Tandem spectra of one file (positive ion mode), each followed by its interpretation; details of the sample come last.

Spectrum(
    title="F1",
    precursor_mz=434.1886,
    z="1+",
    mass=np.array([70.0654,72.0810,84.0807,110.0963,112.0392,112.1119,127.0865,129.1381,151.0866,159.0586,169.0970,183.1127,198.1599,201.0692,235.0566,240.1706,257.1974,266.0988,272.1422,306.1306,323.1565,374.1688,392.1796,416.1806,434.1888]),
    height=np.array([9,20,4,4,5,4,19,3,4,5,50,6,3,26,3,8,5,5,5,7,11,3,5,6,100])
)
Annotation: C17H32N5O4S2+; most likely C17H31N5O4S2 as [M+H]+. No structure assigned. Estimated probability 0.87. RT = 0.4 min.
Fragment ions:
  70.0654 C4H8N+
  72.0810 C4H10N+
  84.0807 C5H10N+
  110.0963 C7H12N+
  112.0392 C5H6NO2+
  112.1119 C7H14N+
  127.0865 C6H11N2O+
  129.1381 C7H17N2+
  151.0866 C8H11N2O+
  159.0586 C6H11N2OS+
  169.0970 C8H13N2O2+
  183.1127 C9H15N2O2+
  198.1599 C10H20N3O+
  240.1706 C12H22N3O2+
  257.1974 C12H25N4O2+
  266.0988 C9H20N3O2S2+
  272.1422 C12H22N3O2S+
  306.1306 C12H24N3O2S2+
  323.1565 C12H27N4O2S2+
  434.1888 precursor

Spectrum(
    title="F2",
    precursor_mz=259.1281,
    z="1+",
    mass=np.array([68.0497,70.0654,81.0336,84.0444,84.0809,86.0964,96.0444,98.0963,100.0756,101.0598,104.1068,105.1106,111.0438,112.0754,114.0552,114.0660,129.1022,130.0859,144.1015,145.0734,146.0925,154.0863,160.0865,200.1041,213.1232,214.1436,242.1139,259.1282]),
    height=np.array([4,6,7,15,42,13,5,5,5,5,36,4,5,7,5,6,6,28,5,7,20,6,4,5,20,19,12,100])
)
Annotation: C11H19N2O5+; most likely C11H18N2O5 as [M+H]+. No structure assigned. Estimated probability 0.82. RT = 0.4 min.
Fragment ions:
  68.0497 C4H6N+
  70.0654 C4H8N+
  81.0336 C5H5O+
  84.0444 C4H6NO+
  84.0809 C5H10N+
  86.0964 C5H12N+
  96.0444 C5H6NO+
  98.0963 C6H12N+
  100.0756 C5H10NO+
  101.0598 C5H9O2+
  104.1068 C5H14NO+
  111.0438 C6H7O2+
  112.0754 C6H10NO+
  114.0552 C5H8NO2+
  129.1022 C6H13N2O+
  130.0859 C6H12NO2+
  144.1015 C7H14NO2+
  154.0863 C8H12NO2+
  213.1232 C10H17N2O3+
  259.1282 precursor

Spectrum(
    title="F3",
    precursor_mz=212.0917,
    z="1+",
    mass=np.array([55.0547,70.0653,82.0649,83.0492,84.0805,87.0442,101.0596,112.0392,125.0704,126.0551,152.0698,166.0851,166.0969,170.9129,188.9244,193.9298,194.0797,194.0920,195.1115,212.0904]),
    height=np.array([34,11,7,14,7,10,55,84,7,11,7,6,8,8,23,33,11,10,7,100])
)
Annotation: C10H14NO4+; most likely C10H13NO4 as [M+H]+. No structure assigned. Estimated probability 0.85. RT = 0.4 min.
Fragment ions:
  55.0547 C4H7+
  70.0653 C4H8N+
  82.0649 C5H8N+
  83.0492 C5H7O+
  84.0805 C5H10N+
  87.0442 C4H7O2+
  101.0596 C5H9O2+
  112.0392 C5H6NO2+
  126.0551 C6H8NO2+
  152.0698 C8H10NO2+
  166.0851 C9H12NO2+
  212.0904 precursor

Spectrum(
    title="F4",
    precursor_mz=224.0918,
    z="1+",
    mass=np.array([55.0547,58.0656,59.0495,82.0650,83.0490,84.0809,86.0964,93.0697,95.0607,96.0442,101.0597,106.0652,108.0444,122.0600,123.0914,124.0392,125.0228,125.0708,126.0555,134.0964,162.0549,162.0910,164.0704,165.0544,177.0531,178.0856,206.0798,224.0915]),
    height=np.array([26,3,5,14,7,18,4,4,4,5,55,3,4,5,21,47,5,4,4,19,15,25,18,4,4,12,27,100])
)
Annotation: Tentative composition C11H14NO4+. Estimated probability 0.50. RT = 0.4 min.
Fragment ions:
  55.0547 C4H7+
  58.0656 C3H8N+
  59.0495 C3H7O+
  82.0650 C5H8N+
  83.0490 C5H7O+
  84.0809 C5H10N+
  93.0697 C7H9+
  96.0442 C5H6NO+
  101.0597 C5H9O2+
  106.0652 C7H8N+
  108.0444 C6H6NO+
  122.0600 C7H8NO+
  124.0392 C6H6NO2+
  125.0228 C6H5O3+
  126.0555 C6H8NO2+
  134.0964 C9H12N+
  162.0549 C9H8NO2+
  162.0910 C10H12NO+
  164.0704 C9H10NO2+
  165.0544 C9H9O3+
  178.0856 C10H12NO2+
  224.0915 precursor

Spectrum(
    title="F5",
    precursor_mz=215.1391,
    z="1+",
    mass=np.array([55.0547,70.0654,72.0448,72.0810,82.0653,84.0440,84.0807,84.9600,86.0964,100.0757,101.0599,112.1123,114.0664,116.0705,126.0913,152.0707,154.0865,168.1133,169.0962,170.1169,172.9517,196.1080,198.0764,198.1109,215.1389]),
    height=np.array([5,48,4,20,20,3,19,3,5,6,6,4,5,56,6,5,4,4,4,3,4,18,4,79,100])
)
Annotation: C10H19N2O3+; most likely C10H18N2O3 as [M+H]+. No structure assigned. Class: Carboxylic acids and derivatives. Estimated probability 0.98. RT = 0.4 min.
Candidates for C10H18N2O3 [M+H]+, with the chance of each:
  1-(4-amino-2-methylbutanoyl)pyrrolidine-2-carboxylic acid, CC(CCN)C(=O)N1CCCC1C(=O)O, p=7%
  1-(5-aminopentanoyl)pyrrolidine-2-carboxylic acid, NCCCCC(=O)N1CCCC1C(=O)O (in silico), p=6%
  other, p=87%
Fragment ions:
  55.0547 C4H7+
  70.0654 C4H8N+
  72.0448 C3H6NO+
  72.0810 C4H10N+
  82.0653 C5H8N+
  84.0440 C4H6NO+
  84.0807 C5H10N+
  86.0964 C5H12N+
  100.0757 C5H10NO+
  101.0599 C5H9O2+
  112.1123 C7H14N+
  116.0705 C5H10NO2+
  126.0913 C7H12NO+
  152.0707 C8H10NO2+
  154.0865 C8H12NO2+
  169.0962 C8H13N2O2+
  170.1169 C9H16NO2+
  215.1389 precursor

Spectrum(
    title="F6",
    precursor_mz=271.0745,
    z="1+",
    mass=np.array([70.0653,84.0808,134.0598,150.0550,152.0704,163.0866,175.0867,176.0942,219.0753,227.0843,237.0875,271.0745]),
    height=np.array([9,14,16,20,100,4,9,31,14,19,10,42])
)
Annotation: [M+H]+ of C11H14N2O4S; best candidate, uncertain: Cc1ncc(CO)c(C2NC(C(=O)O)CS2)c1O. Estimated probability 0.54. RT = 0.4 min.
Candidates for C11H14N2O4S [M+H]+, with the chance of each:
  Cc1ncc(CO)c(C2NC(C(=O)O)CS2)c1O, p=54%
  Cc1ncc(CO)c(C=NC(CS)C(=O)O)c1O (in silico), p=7%
  other, p=39%
Fragment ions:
  70.0653 C4H8N+
  84.0808 C5H10N+
  134.0598 C8H8NO+
  150.0550 C8H8NO2+
  152.0704 C8H10NO2+
  163.0866 C9H11N2O+
  175.0867 C10H11N2O+
  176.0942 C10H12N2O+•
  219.0753 C11H11N2O3+
  227.0843 C10H15N2O2S+
  237.0875 C11H13N2O4+
  271.0745 precursor

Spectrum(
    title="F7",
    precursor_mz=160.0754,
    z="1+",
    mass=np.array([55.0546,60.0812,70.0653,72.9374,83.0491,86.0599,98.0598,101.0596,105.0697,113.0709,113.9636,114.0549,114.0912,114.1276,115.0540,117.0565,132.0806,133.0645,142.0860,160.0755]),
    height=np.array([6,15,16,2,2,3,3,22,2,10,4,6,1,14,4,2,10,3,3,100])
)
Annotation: C10H10NO+; most likely C10H9NO as [M+H]+. No structure assigned. RT = 0.4 min

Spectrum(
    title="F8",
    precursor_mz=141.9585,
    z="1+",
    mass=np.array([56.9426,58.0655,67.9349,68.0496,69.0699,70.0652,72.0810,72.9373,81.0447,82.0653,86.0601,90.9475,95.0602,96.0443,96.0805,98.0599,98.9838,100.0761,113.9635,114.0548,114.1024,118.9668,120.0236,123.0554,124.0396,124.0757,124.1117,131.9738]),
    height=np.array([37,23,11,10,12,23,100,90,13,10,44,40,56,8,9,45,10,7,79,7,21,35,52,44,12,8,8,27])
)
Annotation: Reads as iron adduct ion (FeC3H4NO2+). This scan alone may not settle the call. Estimated probability 0.94. RT = 0.4 min

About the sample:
Source: Rattus
Mass spectrometer: Q Exactive
Preparation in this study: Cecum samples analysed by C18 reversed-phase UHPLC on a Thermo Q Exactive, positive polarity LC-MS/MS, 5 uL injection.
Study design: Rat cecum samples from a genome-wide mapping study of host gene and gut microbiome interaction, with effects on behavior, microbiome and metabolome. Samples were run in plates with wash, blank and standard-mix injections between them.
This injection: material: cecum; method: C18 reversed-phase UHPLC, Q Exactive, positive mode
Study: SEED - Rat Cecum
